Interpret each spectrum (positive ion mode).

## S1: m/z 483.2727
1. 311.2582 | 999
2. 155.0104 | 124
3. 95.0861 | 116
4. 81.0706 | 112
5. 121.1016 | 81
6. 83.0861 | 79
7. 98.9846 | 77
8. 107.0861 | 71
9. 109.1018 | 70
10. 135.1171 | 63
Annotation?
C22H44O9P+; most likely C22H43O9P as [M+H]+. No structure assigned. Class: Glycerophospholipids. Eluted at 10.1 min.
Peaks: 81.0706 C6H9+; 83.0861 C6H11+; 95.0861 C7H11+; 98.9846 H4O4P+; 107.0861 C8H11+; 109.1018 C8H13+; 121.1016 C9H13+; 135.1171 C10H15+; 155.0104 C3H8O5P+; 311.2582 C19H35O3+

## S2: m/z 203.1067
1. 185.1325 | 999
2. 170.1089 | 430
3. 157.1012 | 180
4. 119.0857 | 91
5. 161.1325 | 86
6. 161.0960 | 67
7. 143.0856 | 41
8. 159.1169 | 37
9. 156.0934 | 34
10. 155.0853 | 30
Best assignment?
Composition C13H15O2+; not identified further. Eluted at 10.4 min.

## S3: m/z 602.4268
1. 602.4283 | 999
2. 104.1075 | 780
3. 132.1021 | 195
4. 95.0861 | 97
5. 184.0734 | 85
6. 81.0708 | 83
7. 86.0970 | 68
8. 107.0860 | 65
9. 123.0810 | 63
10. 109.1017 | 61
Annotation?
Ranked ion formulas (unconfirmed): C32H60NO9+ (95% of fragment height). If C32H60NO9+: assigned ions: 123.0810 C8H11O+, 109.1017 C8H13+, 107.0860 C8H11+, 95.0861 C7H11+, 81.0708 C6H9+. Eluted at 10.5 min.

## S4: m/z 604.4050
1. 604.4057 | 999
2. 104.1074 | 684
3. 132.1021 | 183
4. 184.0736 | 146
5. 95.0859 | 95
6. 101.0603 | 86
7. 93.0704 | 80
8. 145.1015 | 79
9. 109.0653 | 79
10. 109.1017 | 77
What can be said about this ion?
Best ion formula, uncertain: C31H58NO10+. The call may need more than this one scan. Eluted at 10.2 min.
Peaks: 93.0704 C7H9+; 95.0859 C7H11+; 101.0603 C5H9O2+; 109.0653 C7H9O+; 109.1017 C8H13+; 145.1015 C11H13+; 184.0736 C9H12O4+•; 604.4057 C31H58NO10+ precursor

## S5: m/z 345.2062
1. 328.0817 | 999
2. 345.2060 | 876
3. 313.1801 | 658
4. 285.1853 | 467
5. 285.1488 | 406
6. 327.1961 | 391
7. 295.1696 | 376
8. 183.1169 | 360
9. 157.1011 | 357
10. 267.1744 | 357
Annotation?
Composition C21H29O4+; not identified further. Eluted at 10.2 min.
Peaks: 157.1011 C12H13+; 183.1169 C14H15+; 267.1744 C19H23O+; 285.1488 C18H21O3+; 285.1853 C19H25O2+; 295.1696 C20H23O2+; 313.1801 C20H25O3+; 327.1961 C21H27O3+; 345.2060 C21H29O4+ precursor

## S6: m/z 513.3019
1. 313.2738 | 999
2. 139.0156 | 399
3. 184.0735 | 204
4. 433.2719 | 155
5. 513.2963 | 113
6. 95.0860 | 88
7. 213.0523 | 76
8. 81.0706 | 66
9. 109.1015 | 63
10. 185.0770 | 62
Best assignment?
Small ions: 109.1015 C8H13+, 95.0860 C7H11+, 81.0706 C6H9+. Eluted at 10.3 min.

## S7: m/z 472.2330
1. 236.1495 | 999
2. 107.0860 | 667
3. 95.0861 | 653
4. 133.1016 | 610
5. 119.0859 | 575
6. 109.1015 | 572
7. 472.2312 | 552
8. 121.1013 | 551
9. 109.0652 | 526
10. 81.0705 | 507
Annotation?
Best ion formula, uncertain: C26H34NO7+. Eluted at 10.1 min.
Peaks: 81.0705 C6H9+; 95.0861 C7H11+; 107.0860 C8H11+; 109.0652 C7H9O+; 109.1015 C8H13+; 119.0859 C9H11+; 121.1013 C9H13+; 133.1016 C10H13+; 236.1495 C10H22NO5+; 472.2312 C26H34NO7+ precursor

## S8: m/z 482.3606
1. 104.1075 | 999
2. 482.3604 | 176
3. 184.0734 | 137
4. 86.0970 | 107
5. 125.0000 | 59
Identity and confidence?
Probably LPC O-16:0, C24H52NO6P, as [M+H]+. Eluted at 10.4 min.
Peaks: 86.0970 C5H12N+; 104.1075 C5H14NO+; 125.0000 C2H6O4P+; 184.0734 C5H15NO4P+; 482.3604 C24H53NO6P+ precursor

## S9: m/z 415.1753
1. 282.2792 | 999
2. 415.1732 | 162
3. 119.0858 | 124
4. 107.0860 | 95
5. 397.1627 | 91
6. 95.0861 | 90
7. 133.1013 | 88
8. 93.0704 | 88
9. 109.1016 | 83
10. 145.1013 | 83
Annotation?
Best ion formula, uncertain: C23H27O7+. This scan alone may not settle the call. Some main peaks are unassigned, so the spectrum may be mixed. Eluted at 10.3 min.

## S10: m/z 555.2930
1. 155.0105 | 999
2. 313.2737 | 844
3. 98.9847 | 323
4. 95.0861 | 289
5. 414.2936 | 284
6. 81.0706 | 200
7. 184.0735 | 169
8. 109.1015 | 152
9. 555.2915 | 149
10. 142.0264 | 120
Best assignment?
Probably LPI 16:0, C25H49O12P, as [M+H-H2O]+. This scan alone may not settle the call. Eluted at 10.3 min.
Peaks: 81.0706 C6H9+; 95.0861 C7H11+; 98.9847 H4O4P+; 109.1015 C8H13+; 142.0264 C6H6O4+•; 155.0105 C3H8O5P+; 184.0735 C9H12O4+•; 313.2737 C19H37O3+; 555.2915 C25H48O11P+ precursor

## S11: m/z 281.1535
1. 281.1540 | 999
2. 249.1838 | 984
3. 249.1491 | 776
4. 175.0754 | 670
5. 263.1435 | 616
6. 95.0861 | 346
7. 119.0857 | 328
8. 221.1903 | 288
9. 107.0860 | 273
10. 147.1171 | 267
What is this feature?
C19H21O2+; most likely C19H20O2 as [M+H]+. No structure assigned. Eluted at 10.3 min.
Peaks: 95.0861 C7H11+; 107.0860 C8H11+; 119.0857 C9H11+; 147.1171 C11H15+; 175.0754 C11H11O2+; 263.1435 C19H19O+; 281.1540 C19H21O2+ precursor

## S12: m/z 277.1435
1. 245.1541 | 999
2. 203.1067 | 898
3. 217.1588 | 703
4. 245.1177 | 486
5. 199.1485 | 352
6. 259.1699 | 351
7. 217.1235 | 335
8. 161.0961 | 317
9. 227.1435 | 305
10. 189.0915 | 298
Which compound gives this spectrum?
Composition C16H21O4+; not identified further. Eluted at 10.1 min.
Peaks: 161.0961 C11H13O+; 189.0915 C12H13O2+; 199.1485 C15H19+; 203.1067 C13H15O2+; 217.1235 C14H17O2+; 245.1177 C15H17O3+

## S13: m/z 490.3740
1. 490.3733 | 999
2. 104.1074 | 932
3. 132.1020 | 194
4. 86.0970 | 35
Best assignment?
[M+H]+ of C26H51NO7; probably LDGCC 16:0, CCCCCCCCCCCCCCCC(=O)OCC(O)COC(OCC[N+](C)(C)C)C(=O)[O-] or a near isomer. Eluted at 10.3 min.
Peaks: 104.1074 C5H14NO+; 132.1020 C6H14NO2+; 490.3733 C26H52NO7+ precursor
Candidates for C26H51NO7 [M+H]+, with the chance of each: LDGCC 16:0, CCCCCCCCCCCCCCCC(=O)OCC(O)COC(OCC[N+](C)(C)C)C(=O)[O-], p=0.84; not listed, p=0.16

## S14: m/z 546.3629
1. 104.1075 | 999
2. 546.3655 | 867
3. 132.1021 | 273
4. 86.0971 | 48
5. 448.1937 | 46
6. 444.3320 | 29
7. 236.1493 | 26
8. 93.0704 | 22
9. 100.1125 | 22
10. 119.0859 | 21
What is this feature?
Small ions: 132.1021 C6H14NO2+, 104.1075 C5H14NO+. Possible markers: 104.1075 (choline). Ranked ion formulas (unconfirmed): C28H52NO9+ (95% of fragment height). Eluted at 10.1 min.

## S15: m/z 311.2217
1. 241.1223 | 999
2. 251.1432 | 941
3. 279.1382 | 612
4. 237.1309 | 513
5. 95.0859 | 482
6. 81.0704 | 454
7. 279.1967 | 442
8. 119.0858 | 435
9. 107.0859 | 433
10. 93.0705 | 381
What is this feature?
Composition C18H31O4+; not identified further. Eluted at 10.5 min.
Peaks: 81.0704 C6H9+; 93.0705 C7H9+; 95.0859 C7H11+; 107.0859 C8H11+; 119.0858 C9H11+; 279.1967 C17H27O3+

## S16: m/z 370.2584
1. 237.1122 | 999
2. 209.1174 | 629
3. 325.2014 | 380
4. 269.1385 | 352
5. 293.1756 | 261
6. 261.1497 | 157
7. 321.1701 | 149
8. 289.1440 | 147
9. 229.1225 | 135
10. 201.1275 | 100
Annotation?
Best ion formula, uncertain: C20H36NO5+. Eluted at 10.1 min.
Peaks: 201.1275 C14H17O+; 209.1174 C12H17O3+; 269.1385 C14H21O5+; 293.1756 C17H25O4+; 325.2014 C18H29O5+

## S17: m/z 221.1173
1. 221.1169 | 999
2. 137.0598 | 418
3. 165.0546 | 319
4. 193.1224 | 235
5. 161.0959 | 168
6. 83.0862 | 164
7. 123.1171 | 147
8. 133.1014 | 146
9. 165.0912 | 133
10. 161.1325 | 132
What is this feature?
Composition C13H17O3+; not identified further. This scan alone may not settle the call. Eluted at 10.2 min.
Peaks: 83.0862 C6H11+; 123.1171 C9H15+; 133.1014 C10H13+; 137.0598 C8H9O2+; 161.0959 C11H13O+; 165.0546 C9H9O3+; 165.0912 C10H13O2+; 193.1224 C12H17O2+; 221.1169 C13H17O3+ precursor

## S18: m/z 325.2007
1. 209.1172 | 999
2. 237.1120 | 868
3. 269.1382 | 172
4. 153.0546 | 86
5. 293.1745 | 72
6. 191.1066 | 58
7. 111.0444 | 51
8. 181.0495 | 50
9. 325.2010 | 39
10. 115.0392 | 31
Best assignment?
C18H29O5+; most likely C18H28O5 as [M+H]+. No structure assigned. Eluted at 10.1 min.
Peaks: 111.0444 C6H7O2+; 153.0546 C8H9O3+; 181.0495 C9H9O4+; 191.1066 C12H15O2+; 209.1172 C12H17O3+; 237.1120 C13H17O4+; 325.2010 C18H29O5+ precursor

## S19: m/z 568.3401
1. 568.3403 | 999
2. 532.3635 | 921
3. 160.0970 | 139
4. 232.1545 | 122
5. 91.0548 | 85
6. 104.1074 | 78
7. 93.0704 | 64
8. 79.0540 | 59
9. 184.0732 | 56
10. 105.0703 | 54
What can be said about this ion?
Small ions: 160.0970 C7H14NO3+, 105.0703 C8H9+, 104.1074 C5H14NO+, 93.0704 C7H9+, 91.0548 C7H7+, 79.0540 C6H7+. Eluted at 10.4 min.

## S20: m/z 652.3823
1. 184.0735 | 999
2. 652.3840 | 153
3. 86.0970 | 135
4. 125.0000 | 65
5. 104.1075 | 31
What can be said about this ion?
Best ion formula, uncertain: C31H59NO11P+. Eluted at 10.3 min.
Peaks: 86.0970 C5H12N+; 125.0000 C2H6O4P+; 184.0735 C5H15NO4P+; 652.3840 C31H59NO11P+ precursor

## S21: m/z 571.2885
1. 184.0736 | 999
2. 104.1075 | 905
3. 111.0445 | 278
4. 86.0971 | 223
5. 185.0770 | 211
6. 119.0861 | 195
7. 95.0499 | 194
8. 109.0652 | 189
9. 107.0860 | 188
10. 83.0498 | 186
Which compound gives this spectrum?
Small ions: 119.0861 C9H11+, 111.0445 C6H7O2+, 109.0652 C7H9O+, 107.0860 C8H11+, 104.1075 C5H14NO+, 95.0499 C6H7O+, 86.0971 C5H12N+, 83.0498 C5H7O+. Possible markers: 104.1075 (choline). Eluted at 10.1 min.

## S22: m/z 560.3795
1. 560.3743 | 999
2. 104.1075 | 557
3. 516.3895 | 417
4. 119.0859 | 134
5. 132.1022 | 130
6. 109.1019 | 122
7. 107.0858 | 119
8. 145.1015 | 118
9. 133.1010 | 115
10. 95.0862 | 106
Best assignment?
Ranked ion formulas (unconfirmed): C29H54NO9+ (87% of fragment height). If C29H54NO9+: assigned ions: 516.3895 C28H54NO7+, 145.1015 C11H13+, 133.1010 C10H13+, 132.1022 C6H14NO2+, 119.0859 C9H11+, 109.1019 C8H13+, 107.0858 C8H11+, 104.1075 C5H14NO+, 95.0862 C7H11+. Eluted at 10.4 min.

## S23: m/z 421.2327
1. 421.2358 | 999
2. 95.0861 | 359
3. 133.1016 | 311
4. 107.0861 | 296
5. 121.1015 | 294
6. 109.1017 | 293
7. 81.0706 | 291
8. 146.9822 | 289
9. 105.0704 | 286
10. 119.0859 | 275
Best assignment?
Likely Tri(butoxyethyl)phosphate, CCCCOCCOP(=O)(OCCOCCCC)OCCOCCCC (C18H39O7P, [M+Na]+). Class: Organic phosphoric acids and derivatives. This scan alone may not settle the call. Eluted at 10.4 min.
Peaks: 81.0706 C6H9+; 95.0861 C7H11+; 105.0704 C8H9+; 107.0861 C8H11+; 109.1017 C8H13+; 119.0859 C9H11+; 121.1015 C9H13+; 133.1016 C10H13+; 146.9822 C2H5NaO4P+; 421.2358 C18H39NaO7P+ precursor
Candidates for C18H39O7P [M+Na]+, with the chance of each: Tri(butoxyethyl)phosphate, CCCCOCCOP(=O)(OCCOCCCC)OCCOCCCC, p=0.77; tris[2-(2-methylpropoxy)ethyl] phosphate, CC(C)COCCOP(=O)(OCCOCC(C)C)OCCOCC(C)C, p=0.04; not listed, p=0.19

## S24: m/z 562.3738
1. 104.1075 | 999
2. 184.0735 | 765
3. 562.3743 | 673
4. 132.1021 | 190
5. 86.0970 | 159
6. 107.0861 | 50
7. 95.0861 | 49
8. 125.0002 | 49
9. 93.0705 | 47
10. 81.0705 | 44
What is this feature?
Ranked ion formulas (unconfirmed): C32H52NO7+ (86% of fragment height). If C32H52NO7+: fragment formulas: 132.1021 C6H14NO2+, 107.0861 C8H11+, 104.1075 C5H14NO+, 95.0861 C7H11+, 93.0705 C7H9+, 86.0970 C5H12N+, 81.0705 C6H9+. Eluted at 10.1 min.

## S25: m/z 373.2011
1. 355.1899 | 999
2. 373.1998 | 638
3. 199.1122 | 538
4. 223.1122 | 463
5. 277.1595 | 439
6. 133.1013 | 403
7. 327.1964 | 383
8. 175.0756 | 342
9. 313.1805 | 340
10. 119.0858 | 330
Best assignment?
Neutral losses: CH2O2 to 327.1964, C2H4O2 to 313.1805. Small ions: 133.1013 C10H13+, 119.0858 C9H11+. Eluted at 10.2 min.

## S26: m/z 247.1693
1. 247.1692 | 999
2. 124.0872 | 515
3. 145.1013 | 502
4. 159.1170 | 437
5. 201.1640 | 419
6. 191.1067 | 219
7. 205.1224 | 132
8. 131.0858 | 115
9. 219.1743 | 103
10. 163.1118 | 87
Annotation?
Composition C16H23O2+; not identified further. Eluted at 10.3 min.
Peaks: 131.0858 C10H11+; 145.1013 C11H13+; 159.1170 C12H15+; 163.1118 C11H15O+; 191.1067 C12H15O2+; 201.1640 C15H21+; 205.1224 C13H17O2+; 219.1743 C15H23O+; 247.1692 C16H23O2+ precursor

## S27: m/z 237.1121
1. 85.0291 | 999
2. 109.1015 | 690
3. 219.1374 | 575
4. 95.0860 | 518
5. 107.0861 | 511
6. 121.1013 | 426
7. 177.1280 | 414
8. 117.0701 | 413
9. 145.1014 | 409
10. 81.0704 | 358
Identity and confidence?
C13H17O4+; most likely C13H16O4 as [M+H]+. No structure assigned. Eluted at 10.4 min.
Peaks: 81.0704 C6H9+; 85.0291 C4H5O2+; 95.0860 C7H11+; 107.0861 C8H11+; 109.1015 C8H13+; 117.0701 C9H9+; 121.1013 C9H13+; 145.1014 C11H13+

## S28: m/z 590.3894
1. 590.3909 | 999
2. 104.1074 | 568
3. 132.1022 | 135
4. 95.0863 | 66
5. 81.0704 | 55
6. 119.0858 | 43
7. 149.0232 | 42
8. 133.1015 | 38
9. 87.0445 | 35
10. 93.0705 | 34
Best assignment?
Ranked ion formulas (unconfirmed): C30H56NO10+ (96% of fragment height). If C30H56NO10+: main product ions: 149.0232 C8H5O3+, 133.1015 C10H13+, 119.0858 C9H11+, 95.0863 C7H11+, 93.0705 C7H9+, 87.0445 C4H7O2+, 81.0704 C6H9+. Eluted at 10.2 min.

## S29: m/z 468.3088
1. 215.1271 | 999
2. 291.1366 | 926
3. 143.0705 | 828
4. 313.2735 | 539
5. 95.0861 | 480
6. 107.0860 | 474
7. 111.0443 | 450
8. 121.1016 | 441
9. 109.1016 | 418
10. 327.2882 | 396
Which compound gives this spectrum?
Composition C22H47NO7P+; not identified further. Class: Glycerophospholipids. This scan alone may not settle the call. Eluted at 10.3 min.
Peaks: 95.0861 C7H11+; 107.0860 C8H11+; 109.1016 C8H13+; 111.0443 C6H7O2+; 121.1016 C9H13+; 143.0705 C7H11O3+

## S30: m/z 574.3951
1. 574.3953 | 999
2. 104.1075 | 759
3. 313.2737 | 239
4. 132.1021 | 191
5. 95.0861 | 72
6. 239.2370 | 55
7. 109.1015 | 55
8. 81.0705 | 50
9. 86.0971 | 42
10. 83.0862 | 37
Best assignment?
Ranked ion formulas (unconfirmed): C30H56NO9+ (100% of fragment height). If C30H56NO9+: fragments: 313.2737 C19H37O3+, 239.2370 C16H31O+, 109.1015 C8H13+, 95.0861 C7H11+, 83.0862 C6H11+, 81.0705 C6H9+. Eluted at 10.5 min.

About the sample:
Source given for the study: environmental samples
Acquired on: Q Exactive
Study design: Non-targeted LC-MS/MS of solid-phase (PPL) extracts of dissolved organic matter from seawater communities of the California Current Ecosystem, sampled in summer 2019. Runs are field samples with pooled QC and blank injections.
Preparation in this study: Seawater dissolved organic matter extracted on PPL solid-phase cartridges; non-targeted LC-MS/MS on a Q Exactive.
Extract: PPL solid-phase extraction
Material: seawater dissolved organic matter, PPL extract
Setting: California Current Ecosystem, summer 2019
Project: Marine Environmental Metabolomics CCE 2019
